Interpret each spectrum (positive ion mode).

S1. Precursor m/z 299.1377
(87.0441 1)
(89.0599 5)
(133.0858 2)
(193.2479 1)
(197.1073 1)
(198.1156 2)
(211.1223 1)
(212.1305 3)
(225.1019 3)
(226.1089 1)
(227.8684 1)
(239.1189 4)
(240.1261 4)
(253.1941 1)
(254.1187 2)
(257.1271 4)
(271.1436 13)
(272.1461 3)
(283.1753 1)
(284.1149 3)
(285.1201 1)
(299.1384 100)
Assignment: C17H19N2O3+; most likely C17H18N2O3 as [M+H]+. No structure assigned. (p = 0.89). RT 5.9 min.
Assigned peaks: 87.0441 C4H7O2+ | 197.1073 C13H13N2+ | 198.1156 C13H14N2+• | 211.1223 C14H15N2+ loss of C3H4O3 | 212.1305 C14H16N2+• | 225.1019 C14H13N2O+ loss of C3H6O2 | 239.1189 C15H15N2O+ loss of C2H4O2 | 240.1261 C15H16N2O+• | 254.1187 C16H16NO2+ loss of CH3NO | 271.1436 C16H19N2O2+ loss of CO | 284.1149 C16H16N2O3+• | 299.1384 C17H19N2O3+ precursor

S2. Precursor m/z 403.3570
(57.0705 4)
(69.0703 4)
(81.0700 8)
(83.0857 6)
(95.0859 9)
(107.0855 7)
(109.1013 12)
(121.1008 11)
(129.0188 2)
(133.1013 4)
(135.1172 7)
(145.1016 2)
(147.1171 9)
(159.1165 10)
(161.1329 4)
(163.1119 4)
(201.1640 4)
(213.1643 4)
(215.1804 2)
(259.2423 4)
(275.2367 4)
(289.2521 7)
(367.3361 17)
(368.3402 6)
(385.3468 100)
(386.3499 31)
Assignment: Tentative composition C27H47O2+. (p = 0.76). RT 5.9 min.
Ranked candidates for C27H46O2 [M+H]+: 7alpha-Hydroxycholesterol, CC(C)CCCC(C)C1CCC2C3C(O)C=C4CC(O)CCC4(C)C3CCC12C, p=0.27 | CC(C)CCCC(C)C1CCC2(O)C3CC=C4CC(O)CCC4(C)C3CCC12C, p=0.13 | 5Alpha-Cholestan-3Beta-Ol-6-One, CC(C)CCCC(C)C1CCC2C3CC(=O)C4CC(O)CCC4(C)C3CCC12C, p=0.08 | CCCCCCCCC1CCC2C3CC(=O)C4CC(O)CCC4(C)C3CCC12C, p=0.05 | 5a-hydroxy-6-ketocholestane, CC(C)CCCC(C)C1CCC2C3CC(=O)C4(O)CCCCC4(C)C3CCC12C, p=0.03 | not listed, p=0.44
Assigned peaks: 69.0703 C5H9+ | 81.0700 C6H9+ | 83.0857 C6H11+ | 95.0859 C7H11+ | 107.0855 C8H11+ | 109.1013 C8H13+ | 121.1008 C9H13+ | 133.1013 C10H13+ | 135.1172 C10H15+ | 147.1171 C11H15+ | 159.1165 C12H15+ | 161.1329 C12H17+ | 163.1119 C11H15O+ | 201.1640 C15H21+ | 213.1643 C16H21+ | 259.2423 C19H31+ | 275.2367 C19H31O+ | 289.2521 C20H33O+ | 367.3361 C27H43+ loss of 2 H2O | 385.3468 C27H45O+ loss of H2O

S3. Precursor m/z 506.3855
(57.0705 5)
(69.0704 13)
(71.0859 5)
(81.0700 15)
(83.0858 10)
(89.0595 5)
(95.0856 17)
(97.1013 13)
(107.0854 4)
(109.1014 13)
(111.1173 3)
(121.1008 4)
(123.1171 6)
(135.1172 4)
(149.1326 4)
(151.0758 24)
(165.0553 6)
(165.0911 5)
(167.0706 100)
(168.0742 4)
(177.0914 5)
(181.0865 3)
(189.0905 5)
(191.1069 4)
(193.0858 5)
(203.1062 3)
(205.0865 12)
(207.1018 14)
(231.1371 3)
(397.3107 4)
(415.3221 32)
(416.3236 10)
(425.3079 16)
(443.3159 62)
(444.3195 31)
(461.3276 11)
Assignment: Tentative composition C30H52NO5+. (p = 0.78). RT 6.0 min.
Assigned peaks: 57.0705 C4H9+ | 69.0704 C5H9+ | 71.0859 C5H11+ | 81.0700 C6H9+ | 83.0858 C6H11+ | 95.0856 C7H11+ | 97.1013 C7H13+ | 109.1014 C8H13+ | 121.1008 C9H13+ | 123.1171 C9H15+ | 135.1172 C10H15+ | 151.0758 C9H11O2+ | 165.0553 C9H9O3+ | 165.0911 C10H13O2+ | 167.0706 C9H11O3+ | 177.0914 C11H13O2+ | 189.0905 C12H13O2+ | 191.1069 C12H15O2+ | 193.0858 C11H13O3+ | 205.0865 C12H13O3+ | 207.1018 C12H15O3+ | 415.3221 C27H43O3+ loss of C3H9NO2 | 425.3079 C28H41O3+ loss of C2H11NO2 | 443.3159 C28H43O4+ loss of C2H9NO | 461.3276 C28H45O5+ loss of C2H7N

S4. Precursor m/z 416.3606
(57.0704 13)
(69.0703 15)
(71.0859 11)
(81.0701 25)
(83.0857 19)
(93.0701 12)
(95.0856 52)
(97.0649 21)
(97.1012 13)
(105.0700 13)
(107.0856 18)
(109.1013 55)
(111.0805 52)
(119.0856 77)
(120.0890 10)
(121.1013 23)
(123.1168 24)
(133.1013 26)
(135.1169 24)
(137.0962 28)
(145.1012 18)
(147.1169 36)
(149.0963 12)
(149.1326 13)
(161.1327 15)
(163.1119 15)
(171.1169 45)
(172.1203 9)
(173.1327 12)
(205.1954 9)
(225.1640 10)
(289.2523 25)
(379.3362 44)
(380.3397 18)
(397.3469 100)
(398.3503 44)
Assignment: Tentative composition C28H47O2+. The selected precursor is its M+1 isotope peak. (p = 0.83). RT 5.9 min.

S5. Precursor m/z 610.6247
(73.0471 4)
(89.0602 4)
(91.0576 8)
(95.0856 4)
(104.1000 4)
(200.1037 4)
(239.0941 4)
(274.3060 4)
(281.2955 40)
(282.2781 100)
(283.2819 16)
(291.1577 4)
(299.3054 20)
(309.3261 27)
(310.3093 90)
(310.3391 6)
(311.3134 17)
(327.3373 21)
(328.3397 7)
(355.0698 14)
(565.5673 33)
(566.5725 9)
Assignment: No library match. Ranked ion formulas (unconfirmed): C38H80N3O2+ (66% of fragment height). Mass differences fit C2H7N to 565.5673. RT 5.9 min.

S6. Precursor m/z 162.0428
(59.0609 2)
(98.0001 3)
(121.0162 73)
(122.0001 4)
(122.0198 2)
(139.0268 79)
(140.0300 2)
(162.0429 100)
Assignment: Likely calcium adduct ion: CaC2H10N4O2+. (p = 0.67). RT 5.9 min.

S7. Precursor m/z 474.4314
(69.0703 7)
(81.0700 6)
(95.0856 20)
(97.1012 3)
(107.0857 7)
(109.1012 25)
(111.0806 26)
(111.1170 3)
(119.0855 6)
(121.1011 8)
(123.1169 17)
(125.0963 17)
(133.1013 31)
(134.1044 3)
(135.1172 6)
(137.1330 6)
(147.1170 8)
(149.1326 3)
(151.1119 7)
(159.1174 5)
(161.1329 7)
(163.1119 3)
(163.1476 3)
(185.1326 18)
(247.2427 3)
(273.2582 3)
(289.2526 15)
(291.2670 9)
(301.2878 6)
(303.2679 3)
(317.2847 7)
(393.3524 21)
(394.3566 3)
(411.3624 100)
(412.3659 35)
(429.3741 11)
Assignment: C31H56NO2+; most likely C31H52O2 as [M+NH4]+. No structure assigned. (p = 0.73). RT 6.0 min.
Assigned peaks: 69.0703 C5H9+ | 81.0700 C6H9+ | 95.0856 C7H11+ | 107.0857 C8H11+ | 109.1012 C8H13+ | 111.0806 C7H11O+ | 119.0855 C9H11+ | 121.1011 C9H13+ | 123.1169 C9H15+ | 125.0963 C8H13O+ | 133.1013 C10H13+ | 135.1172 C10H15+ | 137.1330 C10H17+ | 147.1170 C11H15+ | 151.1119 C10H15O+ | 159.1174 C12H15+ | 161.1329 C12H17+ | 185.1326 C14H17+ | 289.2526 C20H33O+ | 291.2670 C20H35O+ | 301.2878 C22H37+ | 317.2847 C22H37O+ | 393.3524 C29H45+ loss of C2H11NO2 | 411.3624 C29H47O+ loss of C2H9NO | 429.3741 C29H49O2+ loss of C2H7N

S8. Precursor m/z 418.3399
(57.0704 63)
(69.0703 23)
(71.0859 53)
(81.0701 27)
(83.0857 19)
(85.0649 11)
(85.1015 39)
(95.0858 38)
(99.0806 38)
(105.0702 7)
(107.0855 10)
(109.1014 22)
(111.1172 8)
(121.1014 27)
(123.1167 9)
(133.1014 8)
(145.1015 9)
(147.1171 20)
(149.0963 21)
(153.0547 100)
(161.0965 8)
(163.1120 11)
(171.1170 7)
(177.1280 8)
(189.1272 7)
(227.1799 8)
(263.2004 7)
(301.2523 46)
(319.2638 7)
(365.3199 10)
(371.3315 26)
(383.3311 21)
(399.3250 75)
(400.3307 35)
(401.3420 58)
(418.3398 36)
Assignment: Tentative composition C27H45O3+. The selected precursor is its M+1 isotope peak. (p = 0.69). RT 5.9 min.

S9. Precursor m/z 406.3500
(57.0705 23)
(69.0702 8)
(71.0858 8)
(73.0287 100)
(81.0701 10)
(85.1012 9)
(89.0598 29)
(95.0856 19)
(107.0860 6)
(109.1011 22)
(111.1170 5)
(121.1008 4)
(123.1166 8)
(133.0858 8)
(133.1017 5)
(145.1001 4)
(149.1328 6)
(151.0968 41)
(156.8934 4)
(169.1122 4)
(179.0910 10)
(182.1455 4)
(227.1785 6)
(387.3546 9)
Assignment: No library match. No formula scored well. Fragments with one fitting formula: 149.1328 C11H17+, 133.1017 C10H13+, 123.1166 C9H15+, 111.1170 C8H15+, 109.1011 C8H13+, 107.0860 C8H11+, 95.0856 C7H11+, 89.0598 C4H9O2+, 85.1012 C6H13+, 81.0701 C6H9+, 73.0287 C3H5O2+, 71.0858 C5H11+, 69.0702 C5H9+, 57.0705 C4H9+. Possible markers: 89.0598 (polyethylene glycol unit). RT 5.9 min.

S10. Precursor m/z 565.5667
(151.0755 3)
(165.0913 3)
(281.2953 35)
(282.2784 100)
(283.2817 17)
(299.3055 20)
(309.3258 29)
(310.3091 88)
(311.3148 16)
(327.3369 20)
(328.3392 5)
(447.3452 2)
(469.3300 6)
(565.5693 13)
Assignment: Likely N-[2-(hexadecanoylamino)ethyl]octadecanamide, CCCCCCCCCCCCCCCCCC(=O)NCCNC(=O)CCCCCCCCCCCCCCC or a close isomer (C36H72N2O2, [M+H]+). Likely class: Fatty Acyls. (p = 0.73). RT 6.0 min.
Ranked candidates for C36H72N2O2 [M+H]+: N-[2-(hexadecanoylamino)ethyl]octadecanamide, CCCCCCCCCCCCCCCCCC(=O)NCCNC(=O)CCCCCCCCCCCCCCC, p=0.73 | not listed, p=0.27
Assigned peaks: 281.2953 C18H37N2+ | 282.2784 C18H36NO+ | 299.3055 C18H39N2O+ | 309.3258 C20H41N2+ | 310.3091 C20H40NO+ | 327.3369 C20H43N2O+ | 565.5693 C36H73N2O2+ precursor

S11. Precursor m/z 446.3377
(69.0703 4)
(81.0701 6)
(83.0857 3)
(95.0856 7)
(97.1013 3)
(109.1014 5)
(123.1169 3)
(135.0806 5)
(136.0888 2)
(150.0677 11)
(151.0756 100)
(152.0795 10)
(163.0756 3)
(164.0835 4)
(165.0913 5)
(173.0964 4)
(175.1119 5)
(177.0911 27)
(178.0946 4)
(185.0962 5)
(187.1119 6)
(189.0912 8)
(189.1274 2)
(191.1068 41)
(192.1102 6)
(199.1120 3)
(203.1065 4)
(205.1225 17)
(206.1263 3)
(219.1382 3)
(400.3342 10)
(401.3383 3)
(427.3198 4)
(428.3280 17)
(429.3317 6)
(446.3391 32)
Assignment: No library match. Ranked ion formulas (unconfirmed): C26H44N3O3+ (88% of fragment height); C24H49NO4P+ (88% of fragment height). If right, neutral C26H43N3O3, [M+H]+. Under C26H44N3O3+: main product ions: 428.3280 C26H42N3O2+, 400.3342 C25H42N3O+, 205.1225 C13H17O2+, 191.1068 C12H15O2+, 189.0912 C12H13O2+, 187.1119 C13H15O+, 185.0962 C13H13O+, 177.0911 C11H13O2+, 175.1119 C12H15O+, 173.0964 C12H13O+, 165.0913 C10H13O2+, 151.0756 C9H11O2+, 135.0806 C9H11O+, 109.1014 C8H13+, 95.0856 C7H11+, 81.0701 C6H9+, 69.0703 C5H9+. Mass differences fit H2O to 428.3280. RT 6.0 min.

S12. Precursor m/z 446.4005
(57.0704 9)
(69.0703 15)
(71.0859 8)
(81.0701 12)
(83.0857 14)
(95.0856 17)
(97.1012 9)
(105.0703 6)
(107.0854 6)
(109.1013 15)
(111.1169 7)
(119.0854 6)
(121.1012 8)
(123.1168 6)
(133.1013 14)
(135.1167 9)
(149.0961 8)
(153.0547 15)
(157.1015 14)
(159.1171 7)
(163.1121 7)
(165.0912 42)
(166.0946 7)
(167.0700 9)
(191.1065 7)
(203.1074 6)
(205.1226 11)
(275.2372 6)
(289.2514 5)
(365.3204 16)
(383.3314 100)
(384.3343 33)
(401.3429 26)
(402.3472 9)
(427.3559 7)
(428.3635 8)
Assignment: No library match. No formula scored well. Mass differences fit C2H7N to 401.3429. Fragments with one fitting formula: 163.1121 C11H15O+, 159.1171 C12H15+, 157.1015 C12H13+, 135.1167 C10H15+, 133.1013 C10H13+, 123.1168 C9H15+, 121.1012 C9H13+, 119.0854 C9H11+, 111.1169 C8H15+, 109.1013 C8H13+, 107.0854 C8H11+, 105.0703 C8H9+, 97.1012 C7H13+, 95.0856 C7H11+, 83.0857 C6H11+, 81.0701 C6H9+, 71.0859 C5H11+, 69.0703 C5H9+, 57.0704 C4H9+. RT 5.8 min.

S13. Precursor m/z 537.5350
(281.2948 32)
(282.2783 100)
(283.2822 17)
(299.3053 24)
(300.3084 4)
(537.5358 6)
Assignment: [M+H]+ of C34H68N2O2; a weak lead is N-[2-(hexadecanoylamino)ethyl]hexadecanamide, CCCCCCCCCCCCCCCC(=O)NCCNC(=O)CCCCCCCCCCCCCCC or something close to it. Likely class: Fatty Acyls. (p = 0.68). RT 6.1 min.
Ranked candidates for C34H68N2O2 [M+H]+: N-[2-(hexadecanoylamino)ethyl]hexadecanamide, CCCCCCCCCCCCCCCC(=O)NCCNC(=O)CCCCCCCCCCCCCCC, p=0.68 | not listed, p=0.32
Assigned peaks: 281.2948 C18H37N2+ | 282.2783 C18H36NO+ | 299.3053 C18H39N2O+ | 537.5358 C34H69N2O2+ precursor

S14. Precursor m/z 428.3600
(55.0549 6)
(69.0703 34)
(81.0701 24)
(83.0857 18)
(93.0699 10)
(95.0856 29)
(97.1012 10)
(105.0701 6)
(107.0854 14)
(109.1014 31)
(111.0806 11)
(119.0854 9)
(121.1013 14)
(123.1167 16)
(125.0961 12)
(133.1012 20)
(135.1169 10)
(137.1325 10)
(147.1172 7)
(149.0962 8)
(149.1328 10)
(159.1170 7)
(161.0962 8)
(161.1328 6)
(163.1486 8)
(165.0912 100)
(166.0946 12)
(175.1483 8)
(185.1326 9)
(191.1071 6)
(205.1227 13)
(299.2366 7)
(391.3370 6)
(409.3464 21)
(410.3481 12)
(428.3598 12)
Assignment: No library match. No formula scored well. Mass differences fit H2O to 410.3481. Fragments with one fitting formula: 163.1486 C12H19+, 161.1328 C12H17+, 159.1170 C12H15+, 149.1328 C11H17+, 147.1172 C11H15+, 137.1325 C10H17+, 135.1169 C10H15+, 133.1012 C10H13+, 123.1167 C9H15+, 121.1013 C9H13+, 119.0854 C9H11+, 109.1014 C8H13+, 107.0854 C8H11+, 105.0701 C8H9+, 97.1012 C7H13+, 95.0856 C7H11+, 93.0699 C7H9+, 83.0857 C6H11+, 81.0701 C6H9+, 69.0703 C5H9+, 55.0549 C4H7+. RT 5.9 min.

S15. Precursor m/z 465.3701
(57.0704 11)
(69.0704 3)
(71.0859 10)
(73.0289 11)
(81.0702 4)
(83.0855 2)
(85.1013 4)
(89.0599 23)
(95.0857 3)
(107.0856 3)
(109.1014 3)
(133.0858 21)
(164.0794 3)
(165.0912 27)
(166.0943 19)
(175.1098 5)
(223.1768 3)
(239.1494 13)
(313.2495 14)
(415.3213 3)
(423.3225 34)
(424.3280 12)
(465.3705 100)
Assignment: C30H50NaO2+; most likely C30H50O2 as [M+Na]+. No structure assigned. Another ion of the same compound would help confirm this. (p = 0.89). RT 5.8 min.
Assigned peaks: 57.0704 C4H9+ | 69.0704 C5H9+ | 71.0859 C5H11+ | 73.0289 C3H5O2+ | 81.0702 C6H9+ | 83.0855 C6H11+ | 85.1013 C6H13+ | 95.0857 C7H11+ | 107.0856 C8H11+ | 109.1014 C8H13+ | 165.0912 C10H13O2+ | 175.1098 C10H16NaO+ | 313.2495 C20H34NaO+ | 423.3225 C27H44NaO2+ loss of C3H6 | 465.3705 C30H50NaO2+ precursor

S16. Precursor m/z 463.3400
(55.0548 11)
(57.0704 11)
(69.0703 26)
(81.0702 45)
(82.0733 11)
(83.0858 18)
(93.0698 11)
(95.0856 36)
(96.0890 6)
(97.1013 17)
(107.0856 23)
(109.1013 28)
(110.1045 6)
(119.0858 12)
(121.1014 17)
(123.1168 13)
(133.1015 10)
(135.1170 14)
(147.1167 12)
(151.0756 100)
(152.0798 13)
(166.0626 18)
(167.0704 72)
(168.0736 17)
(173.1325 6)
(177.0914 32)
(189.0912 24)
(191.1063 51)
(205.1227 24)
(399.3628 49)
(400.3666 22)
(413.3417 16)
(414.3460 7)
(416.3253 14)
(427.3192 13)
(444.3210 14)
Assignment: Tentative composition C28H47O5+. This spectrum alone may not be enough to confirm it. (p = 0.55). RT 6.0 min.
Assigned peaks: 55.0548 C4H7+ | 57.0704 C4H9+ | 69.0703 C5H9+ | 81.0702 C6H9+ | 83.0858 C6H11+ | 93.0698 C7H9+ | 95.0856 C7H11+ | 97.1013 C7H13+ | 107.0856 C8H11+ | 109.1013 C8H13+ | 119.0858 C9H11+ | 121.1014 C9H13+ | 123.1168 C9H15+ | 133.1015 C10H13+ | 135.1170 C10H15+ | 147.1167 C11H15+ | 151.0756 C9H11O2+ | 166.0626 C9H10O3+• | 167.0704 C9H11O3+ | 173.1325 C13H17+ | 177.0914 C11H13O2+ | 189.0912 C12H13O2+ | 191.1063 C12H15O2+ | 205.1227 C13H17O2+ | 427.3192 C28H43O3+ loss of 2 H2O

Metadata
Source: Rattus norvegicus
Instrument: Q Exactive
Material: feces
Title: ONR RatStudy
Tags: Sleep Deprivation
